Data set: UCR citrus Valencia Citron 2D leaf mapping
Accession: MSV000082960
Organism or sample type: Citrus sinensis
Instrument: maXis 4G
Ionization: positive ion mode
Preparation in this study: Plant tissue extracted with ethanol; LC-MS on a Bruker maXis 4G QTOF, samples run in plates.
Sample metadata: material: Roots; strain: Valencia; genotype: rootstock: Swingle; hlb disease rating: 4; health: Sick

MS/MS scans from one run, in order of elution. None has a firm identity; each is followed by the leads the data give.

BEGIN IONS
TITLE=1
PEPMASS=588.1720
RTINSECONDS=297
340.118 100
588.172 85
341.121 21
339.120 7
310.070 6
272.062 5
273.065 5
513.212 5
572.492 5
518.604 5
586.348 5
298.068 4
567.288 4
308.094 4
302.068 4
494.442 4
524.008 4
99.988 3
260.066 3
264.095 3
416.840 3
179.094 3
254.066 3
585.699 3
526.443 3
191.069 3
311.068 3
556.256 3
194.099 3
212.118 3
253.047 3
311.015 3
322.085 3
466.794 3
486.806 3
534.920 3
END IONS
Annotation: Ion C28H30NO13+, likely [M+H]+ of C28H29NO13; structure open. This scan alone may not settle the call. Estimated probability 0.79.
Assigned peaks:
272.062 = C7H14NO10+
310.070 = C17H12NO5+
339.120 = C20H19O5+
340.118 = C19H18NO5+
588.172 = C28H30NO13+ (precursor)

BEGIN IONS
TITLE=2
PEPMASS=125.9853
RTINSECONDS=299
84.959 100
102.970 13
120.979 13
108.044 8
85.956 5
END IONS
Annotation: Likely calcium adduct ion: CaC3H4NO2+. Estimated probability 0.65.

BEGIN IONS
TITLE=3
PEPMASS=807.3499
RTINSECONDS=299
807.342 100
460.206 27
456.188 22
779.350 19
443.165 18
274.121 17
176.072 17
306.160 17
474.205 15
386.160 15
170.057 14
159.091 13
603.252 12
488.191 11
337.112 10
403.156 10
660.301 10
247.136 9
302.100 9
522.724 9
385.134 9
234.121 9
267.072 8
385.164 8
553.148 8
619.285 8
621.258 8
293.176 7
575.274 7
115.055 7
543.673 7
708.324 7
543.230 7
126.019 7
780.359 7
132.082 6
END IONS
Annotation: Neutral losses: CO to 779.350. By mass alone: 126.019 C5H4NO3+, 115.055 C9H7+. No confident formula. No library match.
